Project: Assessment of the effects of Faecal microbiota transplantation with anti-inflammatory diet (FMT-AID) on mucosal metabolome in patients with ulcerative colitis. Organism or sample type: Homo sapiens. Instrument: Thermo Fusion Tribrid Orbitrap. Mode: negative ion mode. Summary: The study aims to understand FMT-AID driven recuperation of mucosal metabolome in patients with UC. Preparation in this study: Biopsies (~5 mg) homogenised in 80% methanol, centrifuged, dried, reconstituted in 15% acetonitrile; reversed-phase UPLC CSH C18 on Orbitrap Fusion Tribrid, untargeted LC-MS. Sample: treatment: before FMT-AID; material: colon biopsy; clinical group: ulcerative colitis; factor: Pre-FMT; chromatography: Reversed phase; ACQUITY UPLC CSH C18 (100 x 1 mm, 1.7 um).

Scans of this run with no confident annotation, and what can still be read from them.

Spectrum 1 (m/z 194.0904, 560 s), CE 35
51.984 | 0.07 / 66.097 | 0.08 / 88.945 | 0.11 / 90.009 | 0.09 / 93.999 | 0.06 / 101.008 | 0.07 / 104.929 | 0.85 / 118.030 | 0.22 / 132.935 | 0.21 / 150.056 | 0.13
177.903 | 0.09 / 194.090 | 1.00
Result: Ion formula C11H13O3-; adduct and structure open. What was isolated is the M+1 isotope of that ion.

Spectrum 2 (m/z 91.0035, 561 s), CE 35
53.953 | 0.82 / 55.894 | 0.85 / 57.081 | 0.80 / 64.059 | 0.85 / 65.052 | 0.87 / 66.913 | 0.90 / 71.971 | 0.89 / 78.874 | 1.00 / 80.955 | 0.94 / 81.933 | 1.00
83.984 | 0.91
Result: Likely inorganic or metal-containing ion. (p = 0.65)

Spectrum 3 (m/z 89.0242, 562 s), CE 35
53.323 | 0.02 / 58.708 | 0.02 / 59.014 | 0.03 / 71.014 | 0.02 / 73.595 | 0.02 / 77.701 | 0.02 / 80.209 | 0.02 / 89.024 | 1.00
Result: [M-H]- of C3H6O3; a weak lead is Glyceraldehyde, O=CC(O)CO or something close to it.

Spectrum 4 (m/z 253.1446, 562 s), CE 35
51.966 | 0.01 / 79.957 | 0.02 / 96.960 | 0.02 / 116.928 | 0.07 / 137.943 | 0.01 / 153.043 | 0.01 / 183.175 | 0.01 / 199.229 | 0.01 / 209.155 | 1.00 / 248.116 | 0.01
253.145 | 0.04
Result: Ion formula C14H21O4-; adduct and structure open. A better scan would help confirm this. (p = 0.98).
Peak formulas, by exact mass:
  253.145 C14H21O4- precursor
  209.155 C13H21O2-

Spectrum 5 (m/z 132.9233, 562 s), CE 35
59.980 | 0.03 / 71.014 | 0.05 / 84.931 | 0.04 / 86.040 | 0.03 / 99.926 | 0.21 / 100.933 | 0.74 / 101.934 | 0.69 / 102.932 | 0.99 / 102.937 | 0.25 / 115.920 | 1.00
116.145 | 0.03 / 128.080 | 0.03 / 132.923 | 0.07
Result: Likely inorganic or metal-containing ion. (p = 0.80)

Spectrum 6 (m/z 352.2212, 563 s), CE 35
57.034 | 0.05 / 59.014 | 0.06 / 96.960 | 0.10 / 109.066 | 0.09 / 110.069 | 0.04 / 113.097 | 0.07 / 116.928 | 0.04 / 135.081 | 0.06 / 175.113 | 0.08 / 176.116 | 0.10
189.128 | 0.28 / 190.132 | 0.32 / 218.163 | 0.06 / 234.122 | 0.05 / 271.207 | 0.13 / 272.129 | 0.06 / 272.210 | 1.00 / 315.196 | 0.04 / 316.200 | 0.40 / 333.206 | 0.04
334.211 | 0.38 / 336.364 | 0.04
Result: Ion formula C20H31O5-; adduct and structure open. What was isolated is the M+1 isotope of that ion.

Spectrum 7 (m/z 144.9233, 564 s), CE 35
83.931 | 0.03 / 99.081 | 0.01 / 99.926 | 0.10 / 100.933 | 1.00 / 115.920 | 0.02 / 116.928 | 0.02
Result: Likely inorganic or metal-containing ion. (p = 0.80)

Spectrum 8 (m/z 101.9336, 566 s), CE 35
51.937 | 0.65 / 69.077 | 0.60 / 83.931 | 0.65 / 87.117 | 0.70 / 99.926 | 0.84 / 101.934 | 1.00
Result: Likely inorganic or metal-containing ion. (p = 0.65)
